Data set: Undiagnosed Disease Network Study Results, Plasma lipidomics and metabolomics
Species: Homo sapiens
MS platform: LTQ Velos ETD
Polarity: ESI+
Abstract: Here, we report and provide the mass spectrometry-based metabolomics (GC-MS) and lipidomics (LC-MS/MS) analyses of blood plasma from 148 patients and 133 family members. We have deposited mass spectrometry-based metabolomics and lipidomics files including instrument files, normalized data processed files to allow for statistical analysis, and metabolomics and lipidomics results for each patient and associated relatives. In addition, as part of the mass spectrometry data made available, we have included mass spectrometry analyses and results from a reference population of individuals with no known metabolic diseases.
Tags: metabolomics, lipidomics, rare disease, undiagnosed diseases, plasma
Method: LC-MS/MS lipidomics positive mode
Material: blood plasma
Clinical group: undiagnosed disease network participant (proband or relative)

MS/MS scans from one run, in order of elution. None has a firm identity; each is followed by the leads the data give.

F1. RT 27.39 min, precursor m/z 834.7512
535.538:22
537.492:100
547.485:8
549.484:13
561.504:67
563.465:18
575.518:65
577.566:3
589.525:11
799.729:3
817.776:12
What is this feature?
The ion is C52H100NO6+.

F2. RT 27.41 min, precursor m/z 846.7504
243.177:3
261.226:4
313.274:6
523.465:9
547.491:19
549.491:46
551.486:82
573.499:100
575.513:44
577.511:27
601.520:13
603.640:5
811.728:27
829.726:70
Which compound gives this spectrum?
Mass differences fit NH3 to 829.726. Tentative composition C53H100NO6+.

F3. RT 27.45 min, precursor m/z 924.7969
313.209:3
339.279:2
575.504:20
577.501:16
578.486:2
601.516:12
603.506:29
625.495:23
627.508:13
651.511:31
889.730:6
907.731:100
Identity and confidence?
Tentative composition C59H106NO6+. Some main peaks are unassigned, so the spectrum may be mixed.

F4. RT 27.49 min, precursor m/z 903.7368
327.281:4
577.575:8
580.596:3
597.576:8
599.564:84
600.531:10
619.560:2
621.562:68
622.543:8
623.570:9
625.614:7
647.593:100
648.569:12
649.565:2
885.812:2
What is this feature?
The ion is C57H100NaO6+. A better scan would help confirm this.

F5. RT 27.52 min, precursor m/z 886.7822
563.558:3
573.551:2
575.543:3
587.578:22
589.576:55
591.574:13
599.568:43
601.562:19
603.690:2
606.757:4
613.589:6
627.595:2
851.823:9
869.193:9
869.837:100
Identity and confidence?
The ion is C56H104NO6+. A better scan would help confirm this.

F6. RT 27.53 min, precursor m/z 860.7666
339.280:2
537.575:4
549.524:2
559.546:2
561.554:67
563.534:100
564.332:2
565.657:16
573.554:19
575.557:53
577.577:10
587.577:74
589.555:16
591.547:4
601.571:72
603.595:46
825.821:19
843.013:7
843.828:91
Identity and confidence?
Tentative composition C54H102NO6+. Some main peaks are unassigned, so the spectrum may be mixed.

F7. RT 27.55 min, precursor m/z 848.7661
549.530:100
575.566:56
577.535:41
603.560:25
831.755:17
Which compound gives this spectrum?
The ion is C53H102NO6+. A better scan would help confirm this.

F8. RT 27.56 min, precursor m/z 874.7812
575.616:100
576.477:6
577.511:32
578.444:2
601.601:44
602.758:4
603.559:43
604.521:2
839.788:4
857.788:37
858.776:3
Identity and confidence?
Tentative composition C55H104NO6+.

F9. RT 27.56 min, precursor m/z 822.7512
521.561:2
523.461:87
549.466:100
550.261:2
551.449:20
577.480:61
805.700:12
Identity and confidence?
Tentative composition C51H100NO6+. A better scan would help confirm this. Some main peaks are unassigned, so the spectrum may be mixed.

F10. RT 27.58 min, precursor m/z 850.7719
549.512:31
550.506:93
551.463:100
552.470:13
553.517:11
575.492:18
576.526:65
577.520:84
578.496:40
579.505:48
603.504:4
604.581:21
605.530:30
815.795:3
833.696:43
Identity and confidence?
Tentative composition C53H102NO6+. What was isolated is the M+2 isotope of that ion.

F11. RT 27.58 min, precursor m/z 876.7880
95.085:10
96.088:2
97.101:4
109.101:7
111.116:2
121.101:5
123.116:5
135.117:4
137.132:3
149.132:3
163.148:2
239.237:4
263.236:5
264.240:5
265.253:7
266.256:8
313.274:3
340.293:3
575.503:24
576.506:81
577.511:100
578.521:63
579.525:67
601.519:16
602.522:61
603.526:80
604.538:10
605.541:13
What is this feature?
Tentative composition C55H104NO6+. What was isolated is the M+2 isotope of that ion.

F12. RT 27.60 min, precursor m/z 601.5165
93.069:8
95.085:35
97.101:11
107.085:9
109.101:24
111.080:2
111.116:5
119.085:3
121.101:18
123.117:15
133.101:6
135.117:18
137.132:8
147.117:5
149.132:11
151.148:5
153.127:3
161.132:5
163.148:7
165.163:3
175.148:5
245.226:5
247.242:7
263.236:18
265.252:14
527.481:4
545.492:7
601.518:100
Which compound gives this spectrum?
Tentative composition C39H69O4+. Confidence 0.85.

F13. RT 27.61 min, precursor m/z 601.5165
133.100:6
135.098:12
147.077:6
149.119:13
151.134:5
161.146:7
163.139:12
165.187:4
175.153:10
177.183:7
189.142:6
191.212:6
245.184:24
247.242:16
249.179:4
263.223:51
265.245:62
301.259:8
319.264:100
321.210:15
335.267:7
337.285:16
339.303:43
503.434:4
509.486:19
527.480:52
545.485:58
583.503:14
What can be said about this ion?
Tentative composition C39H69O4+.

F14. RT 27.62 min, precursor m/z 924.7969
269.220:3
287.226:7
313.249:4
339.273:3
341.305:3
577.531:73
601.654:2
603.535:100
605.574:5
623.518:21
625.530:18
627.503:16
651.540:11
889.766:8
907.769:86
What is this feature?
The ion is C59H106NO6+.

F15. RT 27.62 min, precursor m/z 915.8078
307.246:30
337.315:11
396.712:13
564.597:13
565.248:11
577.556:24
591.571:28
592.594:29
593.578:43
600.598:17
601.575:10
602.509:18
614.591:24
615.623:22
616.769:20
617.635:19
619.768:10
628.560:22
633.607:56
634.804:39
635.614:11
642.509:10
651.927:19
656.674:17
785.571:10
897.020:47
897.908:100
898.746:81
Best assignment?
Tentative composition C57H107N2O6+. This ion alone may not settle the call.

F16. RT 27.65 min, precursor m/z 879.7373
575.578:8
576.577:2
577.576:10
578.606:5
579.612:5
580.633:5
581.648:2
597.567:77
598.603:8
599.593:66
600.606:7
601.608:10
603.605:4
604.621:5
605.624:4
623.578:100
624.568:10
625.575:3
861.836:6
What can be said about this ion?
The ion is C55H100NaO6+. A better scan would help confirm this.

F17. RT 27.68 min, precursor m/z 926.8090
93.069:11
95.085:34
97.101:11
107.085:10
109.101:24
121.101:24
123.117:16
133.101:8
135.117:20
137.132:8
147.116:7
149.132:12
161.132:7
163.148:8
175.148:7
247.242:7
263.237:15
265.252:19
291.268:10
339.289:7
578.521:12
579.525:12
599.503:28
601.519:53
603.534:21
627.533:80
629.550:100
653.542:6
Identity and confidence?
Tentative composition C59H108NO6+.

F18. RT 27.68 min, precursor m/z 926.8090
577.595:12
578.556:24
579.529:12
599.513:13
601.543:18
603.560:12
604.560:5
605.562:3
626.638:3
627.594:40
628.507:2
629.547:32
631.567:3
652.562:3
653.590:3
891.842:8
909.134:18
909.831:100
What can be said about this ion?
The ion is C59H106NO6+. What was isolated is the M+2 isotope of that ion.

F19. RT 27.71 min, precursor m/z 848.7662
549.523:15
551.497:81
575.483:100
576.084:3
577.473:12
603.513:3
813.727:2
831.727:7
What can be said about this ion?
The ion is C53H102NO6+. A better scan would help confirm this. Some main peaks are unassigned, so the spectrum may be mixed.
